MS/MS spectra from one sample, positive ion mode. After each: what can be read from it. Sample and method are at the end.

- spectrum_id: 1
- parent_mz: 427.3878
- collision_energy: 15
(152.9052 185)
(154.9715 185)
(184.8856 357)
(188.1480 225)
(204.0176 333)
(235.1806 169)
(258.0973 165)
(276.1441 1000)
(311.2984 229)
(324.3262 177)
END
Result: The ion is C25H51N2O3+. This scan alone may not settle the call. Some main peaks are unassigned, so the spectrum may be mixed. It comes off at 9.0 min.

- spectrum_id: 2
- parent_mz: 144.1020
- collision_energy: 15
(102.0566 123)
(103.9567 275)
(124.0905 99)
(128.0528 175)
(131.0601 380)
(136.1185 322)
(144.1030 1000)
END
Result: Tentative composition C7H14NO2+. Some main peaks are unassigned, so the spectrum may be mixed. The spectrum may be mixed. It comes off at 9.3 min.

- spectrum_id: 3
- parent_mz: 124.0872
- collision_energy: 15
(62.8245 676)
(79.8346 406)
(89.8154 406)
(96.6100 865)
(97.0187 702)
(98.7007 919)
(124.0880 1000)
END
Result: The ion is C6H10N3+. This scan alone may not settle the call. Some main peaks are unassigned, so the spectrum may be mixed. It comes off at 9.6 min.

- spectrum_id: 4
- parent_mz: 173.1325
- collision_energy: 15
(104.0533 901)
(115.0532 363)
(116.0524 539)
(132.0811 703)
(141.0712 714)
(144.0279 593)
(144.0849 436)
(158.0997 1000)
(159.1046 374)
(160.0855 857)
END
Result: Tentative composition C13H17+. This scan alone may not settle the call. Some main peaks are unassigned, so the spectrum may be mixed. It comes off at 9.7 min.

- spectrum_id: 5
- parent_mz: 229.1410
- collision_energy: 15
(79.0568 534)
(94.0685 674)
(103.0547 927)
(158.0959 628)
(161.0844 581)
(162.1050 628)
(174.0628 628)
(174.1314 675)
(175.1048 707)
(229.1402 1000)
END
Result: Formula: undetermined. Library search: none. It comes off at 9.8 min.

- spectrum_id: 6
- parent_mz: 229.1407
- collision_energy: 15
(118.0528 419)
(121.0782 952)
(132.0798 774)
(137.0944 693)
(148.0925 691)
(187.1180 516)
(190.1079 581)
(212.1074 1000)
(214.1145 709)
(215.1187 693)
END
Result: Formula: undetermined. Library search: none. It comes off at 10.2 min.

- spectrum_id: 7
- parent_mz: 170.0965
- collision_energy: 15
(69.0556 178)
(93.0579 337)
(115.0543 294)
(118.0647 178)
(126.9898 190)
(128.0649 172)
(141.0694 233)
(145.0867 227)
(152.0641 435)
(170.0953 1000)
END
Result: The ion is C12H12N+. It comes off at 10.8 min.

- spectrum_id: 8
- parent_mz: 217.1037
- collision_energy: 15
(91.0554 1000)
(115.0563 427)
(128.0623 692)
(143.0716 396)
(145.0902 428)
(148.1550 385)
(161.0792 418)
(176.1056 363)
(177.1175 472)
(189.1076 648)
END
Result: Precursor loses CO to 189.1076. Formula: undetermined. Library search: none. It comes off at 11.0 min.

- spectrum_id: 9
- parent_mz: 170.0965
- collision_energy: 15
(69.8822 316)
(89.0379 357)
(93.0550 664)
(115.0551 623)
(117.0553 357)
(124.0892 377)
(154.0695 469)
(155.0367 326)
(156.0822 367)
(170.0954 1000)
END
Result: The ion is C12H12N+. It comes off at 11.2 min.

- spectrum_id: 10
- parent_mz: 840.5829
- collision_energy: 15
(146.9823 87) C2H5NaO4P+
(657.5187 453)
(658.5267 128)
(659.5176 57)
(711.1495 47)
(781.5063 592)
(781.5225 313)
(782.5143 443) C44H74NNaO7P+ (C4H10 lost)
(783.5194 62)
(840.5839 1000) C48H84NNaO7P+ precursor
END
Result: Tentative composition C48H84NNaO7P+. Another ion of the same compound would help confirm this. It comes off at 11.4 min.

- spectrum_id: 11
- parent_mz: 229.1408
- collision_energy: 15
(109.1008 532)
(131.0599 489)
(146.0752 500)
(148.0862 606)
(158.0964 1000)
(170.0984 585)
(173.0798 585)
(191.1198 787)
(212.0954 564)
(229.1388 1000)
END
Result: Formula: undetermined. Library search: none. It comes off at 12.0 min.

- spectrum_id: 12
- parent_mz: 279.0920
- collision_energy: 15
(59.8904 212)
(134.1000 169)
(151.0622 188)
(173.0511 572)
(183.0636 103)
(201.0424 440)
(201.0484 1000) C12H10OP+ from *P(=O)(c1ccccc1)c1ccccc1
(201.2471 136)
(212.0951 157)
(279.0884 169)
END
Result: Likely Triphenylphosphine oxide, O=P(c1ccccc1)(c1ccccc1)c1ccccc1 (C18H15OP, [M+H]+). This scan alone may not settle the call. It comes off at 12.1 min.
Chance of each structure for C18H15OP [M+H]+: Triphenylphosphine oxide, O=P(c1ccccc1)(c1ccccc1)c1ccccc1 75% | other 25%

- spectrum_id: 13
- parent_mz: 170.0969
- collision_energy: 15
(93.0573 1000)
(118.0647 195) C8H8N+ (C4H4 lost)
(130.0627 282)
(144.0811 342) C10H10N+ (C2H2 lost)
(146.0974 403)
(152.0642 282)
(152.1601 235)
(157.0775 174)
(158.0968 315)
(170.0950 899) C12H12N+ precursor
END
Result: Tentative composition C12H12N+. It comes off at 12.5 min.
Chance of each structure for C12H11N [M+H]+: Diphenylamine, c1ccc(Nc2ccccc2)cc1 30% | 4-[(E)-2-cyclopenta-2,4-dien-1-ylethenyl]pyridine, C1=CC(C=Cc2ccncc2)C=C1 5% | other 65%

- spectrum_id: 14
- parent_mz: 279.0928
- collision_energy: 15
(109.0172 89)
(122.0579 107)
(154.0772 216)
(160.1121 87)
(166.1487 111)
(173.0429 84)
(173.0506 170)
(183.0340 87)
(201.0453 1000) C12H10OP+ (C6H6 lost)
(279.0927 827) C18H16OP+ precursor
END
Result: [M+H]+ of C18H15OP; best candidate, uncertain: Triphenylphosphine oxide, O=P(c1ccccc1)(c1ccccc1)c1ccccc1. It comes off at 12.6 min.
Chance of each structure for C18H15OP [M+H]+: Triphenylphosphine oxide, O=P(c1ccccc1)(c1ccccc1)c1ccccc1 61% | other 39%

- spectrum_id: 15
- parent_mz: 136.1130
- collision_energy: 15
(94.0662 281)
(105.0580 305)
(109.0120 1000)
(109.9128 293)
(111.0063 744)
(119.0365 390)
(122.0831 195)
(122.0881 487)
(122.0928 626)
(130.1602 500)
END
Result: Low-mass fragments fit 94.0662 C6H8N+. Formula: undetermined. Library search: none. The spectrum may be mixed. It comes off at 12.7 min.

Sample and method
Mass spectrometer: Waters SYNAPT G2-S
